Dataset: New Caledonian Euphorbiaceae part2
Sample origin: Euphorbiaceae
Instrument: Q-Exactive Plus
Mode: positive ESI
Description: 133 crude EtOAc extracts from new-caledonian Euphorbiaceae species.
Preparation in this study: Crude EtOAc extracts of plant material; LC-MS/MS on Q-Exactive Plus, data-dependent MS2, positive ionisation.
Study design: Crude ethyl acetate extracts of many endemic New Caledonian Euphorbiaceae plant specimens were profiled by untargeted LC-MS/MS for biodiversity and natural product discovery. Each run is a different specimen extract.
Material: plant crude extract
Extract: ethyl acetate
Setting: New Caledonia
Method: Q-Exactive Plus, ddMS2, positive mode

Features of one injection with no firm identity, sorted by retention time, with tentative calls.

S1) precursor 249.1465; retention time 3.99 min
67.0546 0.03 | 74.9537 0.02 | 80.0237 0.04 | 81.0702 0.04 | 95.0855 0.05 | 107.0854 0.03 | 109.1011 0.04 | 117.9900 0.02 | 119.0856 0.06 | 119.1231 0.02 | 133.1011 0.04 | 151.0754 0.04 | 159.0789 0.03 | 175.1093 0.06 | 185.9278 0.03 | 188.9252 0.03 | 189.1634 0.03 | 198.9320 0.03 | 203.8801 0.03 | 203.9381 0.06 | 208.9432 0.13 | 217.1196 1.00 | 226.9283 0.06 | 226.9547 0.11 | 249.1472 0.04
Low-mass fragments fit 95.0855 C7H11+.

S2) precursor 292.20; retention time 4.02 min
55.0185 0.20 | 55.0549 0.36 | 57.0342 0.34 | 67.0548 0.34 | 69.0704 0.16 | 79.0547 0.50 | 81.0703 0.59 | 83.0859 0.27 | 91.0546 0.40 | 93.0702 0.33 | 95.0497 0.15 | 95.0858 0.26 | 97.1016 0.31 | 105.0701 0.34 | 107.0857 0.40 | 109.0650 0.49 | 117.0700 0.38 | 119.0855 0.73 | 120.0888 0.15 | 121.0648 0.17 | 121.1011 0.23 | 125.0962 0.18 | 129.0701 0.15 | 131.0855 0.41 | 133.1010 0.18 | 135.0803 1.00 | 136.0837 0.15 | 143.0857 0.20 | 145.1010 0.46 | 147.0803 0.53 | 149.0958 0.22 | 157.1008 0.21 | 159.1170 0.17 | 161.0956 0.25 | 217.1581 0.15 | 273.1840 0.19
Ion formula probably C18H27O3+. The selected precursor is its M+1 isotope peak. (p = 0.80)

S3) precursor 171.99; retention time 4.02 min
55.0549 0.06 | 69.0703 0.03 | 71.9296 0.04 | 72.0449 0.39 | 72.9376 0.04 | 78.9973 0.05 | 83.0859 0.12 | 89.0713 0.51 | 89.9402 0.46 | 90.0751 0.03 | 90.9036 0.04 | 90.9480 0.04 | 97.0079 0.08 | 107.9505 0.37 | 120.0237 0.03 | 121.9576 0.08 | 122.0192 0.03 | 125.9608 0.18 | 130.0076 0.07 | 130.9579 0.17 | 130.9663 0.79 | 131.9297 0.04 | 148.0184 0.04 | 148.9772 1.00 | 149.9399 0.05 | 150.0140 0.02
Likely inorganic or metal-containing ion. (p = 0.80)

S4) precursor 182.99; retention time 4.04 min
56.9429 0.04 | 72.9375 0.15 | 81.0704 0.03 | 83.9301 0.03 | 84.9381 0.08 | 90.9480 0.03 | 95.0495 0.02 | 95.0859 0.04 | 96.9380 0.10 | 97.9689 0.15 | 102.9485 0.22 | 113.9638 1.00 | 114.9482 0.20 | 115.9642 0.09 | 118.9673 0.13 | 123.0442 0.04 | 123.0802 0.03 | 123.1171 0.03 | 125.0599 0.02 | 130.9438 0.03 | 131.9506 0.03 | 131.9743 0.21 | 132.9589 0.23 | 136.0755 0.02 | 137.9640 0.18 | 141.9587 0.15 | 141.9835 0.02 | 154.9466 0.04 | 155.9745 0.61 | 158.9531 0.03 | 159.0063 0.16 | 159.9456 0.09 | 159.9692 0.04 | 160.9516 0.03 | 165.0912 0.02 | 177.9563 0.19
Likely inorganic or metal-containing ion. (p = 0.80)

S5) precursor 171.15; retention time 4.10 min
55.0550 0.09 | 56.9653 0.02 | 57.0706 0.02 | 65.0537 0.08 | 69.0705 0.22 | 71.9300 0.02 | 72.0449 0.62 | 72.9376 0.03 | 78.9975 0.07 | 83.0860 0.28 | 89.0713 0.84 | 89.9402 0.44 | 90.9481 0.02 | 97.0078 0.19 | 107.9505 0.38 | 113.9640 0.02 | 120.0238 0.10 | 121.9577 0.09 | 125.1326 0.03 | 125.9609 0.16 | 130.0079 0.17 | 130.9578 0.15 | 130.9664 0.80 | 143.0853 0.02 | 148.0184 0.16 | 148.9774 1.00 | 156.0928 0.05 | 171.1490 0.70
Low-mass fragments fit 89.0713 C3H9N2O+, 83.0860 C6H11+, 72.0449 C3H6NO+, 69.0705 C5H9+.

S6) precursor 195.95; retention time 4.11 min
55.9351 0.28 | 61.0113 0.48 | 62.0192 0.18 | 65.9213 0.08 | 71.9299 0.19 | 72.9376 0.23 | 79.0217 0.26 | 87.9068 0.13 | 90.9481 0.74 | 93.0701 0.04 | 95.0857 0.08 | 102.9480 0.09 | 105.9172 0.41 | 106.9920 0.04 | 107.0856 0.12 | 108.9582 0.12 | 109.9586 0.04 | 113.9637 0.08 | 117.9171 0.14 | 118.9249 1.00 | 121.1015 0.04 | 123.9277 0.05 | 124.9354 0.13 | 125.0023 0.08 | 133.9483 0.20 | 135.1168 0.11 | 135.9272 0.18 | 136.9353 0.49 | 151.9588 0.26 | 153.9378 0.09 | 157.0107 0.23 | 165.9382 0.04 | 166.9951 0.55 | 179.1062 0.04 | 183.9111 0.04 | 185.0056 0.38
Likely inorganic or metal-containing ion. (p = 0.80)

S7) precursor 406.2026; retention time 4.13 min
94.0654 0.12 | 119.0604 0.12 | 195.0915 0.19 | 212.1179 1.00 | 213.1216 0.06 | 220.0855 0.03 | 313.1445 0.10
Low-mass fragments fit 119.0604 C7H7N2+, 94.0654 C6H8N+.

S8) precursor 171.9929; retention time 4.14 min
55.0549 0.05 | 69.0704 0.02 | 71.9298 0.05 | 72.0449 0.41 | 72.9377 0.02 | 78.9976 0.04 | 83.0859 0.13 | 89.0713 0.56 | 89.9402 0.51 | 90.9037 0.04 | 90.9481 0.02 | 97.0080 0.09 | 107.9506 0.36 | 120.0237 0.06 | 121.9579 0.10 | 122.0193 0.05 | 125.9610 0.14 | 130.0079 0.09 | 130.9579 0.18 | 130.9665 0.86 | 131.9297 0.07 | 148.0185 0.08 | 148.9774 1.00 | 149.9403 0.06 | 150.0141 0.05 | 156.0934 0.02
Likely inorganic or metal-containing ion. (p = 0.80)

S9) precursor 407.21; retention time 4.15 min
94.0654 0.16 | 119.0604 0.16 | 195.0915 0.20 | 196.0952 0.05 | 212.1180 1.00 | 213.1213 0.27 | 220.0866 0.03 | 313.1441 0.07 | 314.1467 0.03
Low-mass fragments fit 119.0604 C7H7N2+, 94.0654 C6H8N+.

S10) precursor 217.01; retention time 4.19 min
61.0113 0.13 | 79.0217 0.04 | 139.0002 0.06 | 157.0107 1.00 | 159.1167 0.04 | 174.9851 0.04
Not annotated.

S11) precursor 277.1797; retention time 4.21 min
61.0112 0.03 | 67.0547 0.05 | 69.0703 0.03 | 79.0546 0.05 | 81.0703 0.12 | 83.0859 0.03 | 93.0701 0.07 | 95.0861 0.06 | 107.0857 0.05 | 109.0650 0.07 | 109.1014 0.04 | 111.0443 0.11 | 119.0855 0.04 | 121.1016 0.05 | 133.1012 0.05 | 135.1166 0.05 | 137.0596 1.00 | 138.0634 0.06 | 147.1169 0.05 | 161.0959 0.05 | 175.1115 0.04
Low-mass fragments fit 147.1169 C11H15+, 133.1012 C10H13+, 111.0443 C6H7O2+, 109.0650 C7H9O+, 107.0857 C8H11+, 95.0861 C7H11+, 93.0701 C7H9+, 81.0703 C6H9+, 79.0546 C6H7+. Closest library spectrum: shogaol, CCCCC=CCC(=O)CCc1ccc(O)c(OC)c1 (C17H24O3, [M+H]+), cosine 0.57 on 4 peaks; too weak to name it.

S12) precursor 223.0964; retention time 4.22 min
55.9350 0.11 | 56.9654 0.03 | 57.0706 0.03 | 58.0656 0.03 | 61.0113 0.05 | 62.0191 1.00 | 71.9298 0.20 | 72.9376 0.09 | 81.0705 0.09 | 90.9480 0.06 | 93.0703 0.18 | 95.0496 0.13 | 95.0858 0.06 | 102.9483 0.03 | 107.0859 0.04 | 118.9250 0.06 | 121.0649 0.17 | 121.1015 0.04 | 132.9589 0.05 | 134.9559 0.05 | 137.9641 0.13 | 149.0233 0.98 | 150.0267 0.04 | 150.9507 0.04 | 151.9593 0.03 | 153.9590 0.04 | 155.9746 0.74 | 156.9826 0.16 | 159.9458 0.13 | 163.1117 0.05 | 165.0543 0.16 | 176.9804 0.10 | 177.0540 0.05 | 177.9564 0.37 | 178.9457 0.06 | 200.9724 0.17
Low-mass fragments fit 149.0233 C8H5O3+, 121.0649 C8H9O+, 95.0858 C7H11+, 95.0496 C6H7O+, 93.0703 C7H9+, 81.0705 C6H9+. Possible markers: 149.0233 (phthalate).

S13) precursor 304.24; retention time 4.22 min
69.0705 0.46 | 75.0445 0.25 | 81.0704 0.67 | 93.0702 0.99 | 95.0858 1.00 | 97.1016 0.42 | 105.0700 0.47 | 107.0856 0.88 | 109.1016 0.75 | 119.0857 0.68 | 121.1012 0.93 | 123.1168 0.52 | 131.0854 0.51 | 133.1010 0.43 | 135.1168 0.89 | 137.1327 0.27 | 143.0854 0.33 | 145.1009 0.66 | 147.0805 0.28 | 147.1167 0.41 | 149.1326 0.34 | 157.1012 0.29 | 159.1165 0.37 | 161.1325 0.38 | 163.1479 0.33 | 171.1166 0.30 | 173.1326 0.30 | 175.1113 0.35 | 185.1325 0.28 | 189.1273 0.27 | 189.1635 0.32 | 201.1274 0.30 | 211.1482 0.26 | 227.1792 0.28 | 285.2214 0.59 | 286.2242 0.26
Low-mass fragments fit 173.1326 C13H17+, 171.1166 C13H15+, 163.1479 C12H19+, 161.1325 C12H17+, 157.1012 C12H13+, 149.1326 C11H17+, 147.1167 C11H15+, 143.0854 C11H11+, 137.1327 C10H17+, 135.1168 C10H15+, 133.1010 C10H13+, 131.0854 C10H11+, 123.1168 C9H15+, 119.0857 C9H11+, 109.1016 C8H13+, 107.0856 C8H11+, 105.0700 C8H9+, 97.1016 C7H13+, 95.0858 C7H11+, 93.0702 C7H9+, 81.0704 C6H9+, 75.0445 C3H7O2+, 69.0705 C5H9+.

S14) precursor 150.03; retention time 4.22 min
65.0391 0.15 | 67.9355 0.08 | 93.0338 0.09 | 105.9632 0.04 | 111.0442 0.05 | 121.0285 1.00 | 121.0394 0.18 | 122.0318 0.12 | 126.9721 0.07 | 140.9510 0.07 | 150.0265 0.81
Low-mass fragments fit 93.0338 C6H5O+.

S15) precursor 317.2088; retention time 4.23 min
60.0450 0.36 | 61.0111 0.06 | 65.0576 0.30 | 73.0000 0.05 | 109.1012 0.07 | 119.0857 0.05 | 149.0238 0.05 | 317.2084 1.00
Low-mass fragments fit 119.0857 C9H11+, 109.1012 C8H13+, 60.0450 C2H6NO+.

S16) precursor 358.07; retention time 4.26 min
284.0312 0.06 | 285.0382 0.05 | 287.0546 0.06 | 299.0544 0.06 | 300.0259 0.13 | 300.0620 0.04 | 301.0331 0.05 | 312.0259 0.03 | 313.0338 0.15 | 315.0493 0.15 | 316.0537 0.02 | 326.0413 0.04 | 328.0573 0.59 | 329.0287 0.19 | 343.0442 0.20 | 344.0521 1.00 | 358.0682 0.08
Likely iron adduct ion: FeC14H22O7+. (p = 0.90)
